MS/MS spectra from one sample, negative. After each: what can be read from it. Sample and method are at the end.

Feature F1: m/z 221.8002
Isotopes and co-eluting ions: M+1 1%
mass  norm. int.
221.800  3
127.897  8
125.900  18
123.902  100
Reads as inorganic or metal-containing ion. Retention time: 5.9 min. Collision energy 77.

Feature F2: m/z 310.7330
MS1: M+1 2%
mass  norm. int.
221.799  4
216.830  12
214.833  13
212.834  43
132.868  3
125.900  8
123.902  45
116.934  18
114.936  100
Reads as inorganic or metal-containing ion. Retention time: 5.9 min. Collision energy 77.

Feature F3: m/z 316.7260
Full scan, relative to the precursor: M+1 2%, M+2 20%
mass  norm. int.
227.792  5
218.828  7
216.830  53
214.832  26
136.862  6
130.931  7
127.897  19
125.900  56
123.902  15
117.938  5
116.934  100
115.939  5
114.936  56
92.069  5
Reads as inorganic or metal-containing ion. Retention time: 5.9 min. Collision energy 77.

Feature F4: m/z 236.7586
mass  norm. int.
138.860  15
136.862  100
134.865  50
Reads as inorganic or metal-containing ion. Retention time: 5.9 min. Collision energy 77.

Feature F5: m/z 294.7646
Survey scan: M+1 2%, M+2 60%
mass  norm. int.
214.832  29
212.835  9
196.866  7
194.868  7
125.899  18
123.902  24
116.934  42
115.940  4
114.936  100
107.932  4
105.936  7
Reads as inorganic or metal-containing ion. Retention time: 5.9 min. Collision energy 77.

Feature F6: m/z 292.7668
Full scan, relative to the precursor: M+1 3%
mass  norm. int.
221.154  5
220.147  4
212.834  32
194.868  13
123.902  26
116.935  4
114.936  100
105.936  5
Reads as inorganic or metal-containing ion. Retention time: 5.9 min. Collision energy 77.

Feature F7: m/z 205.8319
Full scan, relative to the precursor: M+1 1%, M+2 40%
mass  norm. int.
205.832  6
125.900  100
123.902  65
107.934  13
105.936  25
Reads as inorganic or metal-containing ion. Retention time: 5.9 min. Collision energy 77.

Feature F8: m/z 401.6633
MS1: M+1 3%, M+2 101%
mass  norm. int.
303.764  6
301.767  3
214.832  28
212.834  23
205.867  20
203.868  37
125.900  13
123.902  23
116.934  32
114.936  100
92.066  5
Reads as inorganic or metal-containing ion. Retention time: 6.0 min. Collision energy 77.

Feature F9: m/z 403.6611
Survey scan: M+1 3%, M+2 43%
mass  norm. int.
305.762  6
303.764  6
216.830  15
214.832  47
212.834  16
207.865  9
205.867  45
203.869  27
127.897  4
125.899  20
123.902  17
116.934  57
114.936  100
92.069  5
Reads as inorganic or metal-containing ion. Retention time: 6.0 min. Collision energy 77.

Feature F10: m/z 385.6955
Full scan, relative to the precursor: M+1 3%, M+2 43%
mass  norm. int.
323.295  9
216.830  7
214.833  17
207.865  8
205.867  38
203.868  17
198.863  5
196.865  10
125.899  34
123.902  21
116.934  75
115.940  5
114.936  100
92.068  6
Reads as inorganic or metal-containing ion. Retention time: 6.0 min. Collision energy 77.

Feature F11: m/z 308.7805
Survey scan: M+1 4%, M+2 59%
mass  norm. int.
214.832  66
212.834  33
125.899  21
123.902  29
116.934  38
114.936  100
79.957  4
Reads as inorganic or metal-containing ion. Retention time: 6.0 min. Collision energy 77.

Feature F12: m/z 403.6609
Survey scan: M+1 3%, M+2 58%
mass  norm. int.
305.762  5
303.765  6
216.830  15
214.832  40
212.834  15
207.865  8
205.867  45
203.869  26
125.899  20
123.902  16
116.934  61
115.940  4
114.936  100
Reads as inorganic or metal-containing ion. Retention time: 6.0 min. Collision energy 77.

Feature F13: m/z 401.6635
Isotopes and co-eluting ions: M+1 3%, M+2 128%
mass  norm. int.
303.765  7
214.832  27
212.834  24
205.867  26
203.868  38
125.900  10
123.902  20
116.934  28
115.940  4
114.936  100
Reads as inorganic or metal-containing ion. Retention time: 6.0 min. Collision energy 77.

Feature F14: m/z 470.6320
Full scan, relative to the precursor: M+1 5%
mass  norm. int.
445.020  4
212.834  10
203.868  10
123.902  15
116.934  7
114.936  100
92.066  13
Reads as inorganic or metal-containing ion. Retention time: 6.0 min. Collision energy 77.

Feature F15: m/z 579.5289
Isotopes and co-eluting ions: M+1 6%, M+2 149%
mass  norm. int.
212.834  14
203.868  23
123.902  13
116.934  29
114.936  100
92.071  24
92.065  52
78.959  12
Reads as inorganic or metal-containing ion. Retention time: 6.0 min. Collision energy 77.

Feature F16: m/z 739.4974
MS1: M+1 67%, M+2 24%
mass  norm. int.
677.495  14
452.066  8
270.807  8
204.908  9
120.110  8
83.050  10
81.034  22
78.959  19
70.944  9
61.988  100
No formula scored well. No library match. Retention time: 6.0 min. Collision energy 77.

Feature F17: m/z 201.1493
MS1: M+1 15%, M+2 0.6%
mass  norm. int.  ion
201.149  100  C11H21O3- (precursor)
199.133  2
183.138  5  C11H19O2-
181.137  1
156.147  2
155.144  11  C10H19O-
107.934  2
105.936  4
95.886  1
92.068  2
68.982  1
61.078  1
57.922  1
Composition C11H21O3-; not identified further. A better scan would help confirm this. Retention time: 6.0 min. Collision energy 77.

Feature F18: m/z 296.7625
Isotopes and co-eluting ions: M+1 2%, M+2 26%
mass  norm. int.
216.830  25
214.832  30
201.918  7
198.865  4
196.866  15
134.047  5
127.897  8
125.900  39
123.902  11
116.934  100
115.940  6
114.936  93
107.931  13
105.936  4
Reads as inorganic or metal-containing ion. Retention time: 6.0 min. Collision energy 77.

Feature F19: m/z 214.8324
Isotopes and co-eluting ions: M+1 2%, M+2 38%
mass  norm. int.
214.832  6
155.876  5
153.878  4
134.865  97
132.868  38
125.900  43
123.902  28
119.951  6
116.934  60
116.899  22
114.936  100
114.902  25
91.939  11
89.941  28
Reads as inorganic or metal-containing ion. Retention time: 6.0 min. Collision energy 77.

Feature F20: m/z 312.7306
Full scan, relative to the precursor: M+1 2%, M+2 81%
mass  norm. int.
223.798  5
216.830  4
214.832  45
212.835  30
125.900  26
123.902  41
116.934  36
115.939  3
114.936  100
Reads as inorganic or metal-containing ion. Retention time: 6.0 min. Collision energy 77.

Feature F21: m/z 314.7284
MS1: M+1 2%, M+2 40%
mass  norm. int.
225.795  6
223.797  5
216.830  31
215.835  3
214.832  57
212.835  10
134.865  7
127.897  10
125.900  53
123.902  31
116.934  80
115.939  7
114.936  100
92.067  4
Reads as inorganic or metal-containing ion. Retention time: 6.0 min. Collision energy 77.

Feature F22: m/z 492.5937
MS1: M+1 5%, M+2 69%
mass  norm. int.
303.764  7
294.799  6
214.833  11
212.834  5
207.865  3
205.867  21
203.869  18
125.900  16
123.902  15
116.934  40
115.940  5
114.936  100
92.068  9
Reads as inorganic or metal-containing ion. Retention time: 6.0 min. Collision energy 77.

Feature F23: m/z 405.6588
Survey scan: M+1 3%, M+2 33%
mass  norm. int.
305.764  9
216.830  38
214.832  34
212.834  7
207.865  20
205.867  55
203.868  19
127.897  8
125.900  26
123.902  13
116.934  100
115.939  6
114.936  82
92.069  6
Reads as inorganic or metal-containing ion. Retention time: 6.0 min. Collision energy 77.

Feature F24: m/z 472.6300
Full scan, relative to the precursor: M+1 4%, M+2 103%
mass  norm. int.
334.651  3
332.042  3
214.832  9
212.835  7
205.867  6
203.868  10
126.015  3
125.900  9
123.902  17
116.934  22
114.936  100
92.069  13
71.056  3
Reads as inorganic or metal-containing ion. Retention time: 6.0 min. Collision energy 77.

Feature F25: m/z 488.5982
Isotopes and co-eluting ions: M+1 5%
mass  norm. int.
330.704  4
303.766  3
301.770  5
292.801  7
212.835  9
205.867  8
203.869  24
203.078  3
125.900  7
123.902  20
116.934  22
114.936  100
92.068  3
Reads as inorganic or metal-containing ion. Retention time: 6.0 min. Collision energy 77.

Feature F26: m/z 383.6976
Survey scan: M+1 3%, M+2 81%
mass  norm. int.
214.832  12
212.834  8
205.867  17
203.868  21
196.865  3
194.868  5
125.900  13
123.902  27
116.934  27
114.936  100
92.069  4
Reads as inorganic or metal-containing ion. Retention time: 6.1 min. Collision energy 77.

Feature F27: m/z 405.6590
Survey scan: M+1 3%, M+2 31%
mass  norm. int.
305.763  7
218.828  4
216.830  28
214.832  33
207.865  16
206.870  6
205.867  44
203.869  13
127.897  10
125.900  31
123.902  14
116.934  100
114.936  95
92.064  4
Reads as inorganic or metal-containing ion. Retention time: 6.1 min. Collision energy 77.

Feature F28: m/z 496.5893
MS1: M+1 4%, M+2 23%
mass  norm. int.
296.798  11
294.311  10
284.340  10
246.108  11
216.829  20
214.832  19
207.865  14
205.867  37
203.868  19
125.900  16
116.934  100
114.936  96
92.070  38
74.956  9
Reads as inorganic or metal-containing ion. Retention time: 6.1 min. Collision energy 77.

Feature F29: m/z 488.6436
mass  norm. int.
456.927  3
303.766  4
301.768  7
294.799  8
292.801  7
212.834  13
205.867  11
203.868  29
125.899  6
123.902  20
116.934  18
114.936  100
Reads as inorganic or metal-containing ion. The spectrum may be mixed. Retention time: 6.1 min. Collision energy 77.

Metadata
Instrument: Thermo Q Exactive Orbitrap
Method: MS/MS negative mode
Run type: pooled QC
Sample metadata: chromatography: HILIC; SeQuant ZIC-pHILIC (150 x 4.2 mm, 5 um); material: Cultured cells
Dataset: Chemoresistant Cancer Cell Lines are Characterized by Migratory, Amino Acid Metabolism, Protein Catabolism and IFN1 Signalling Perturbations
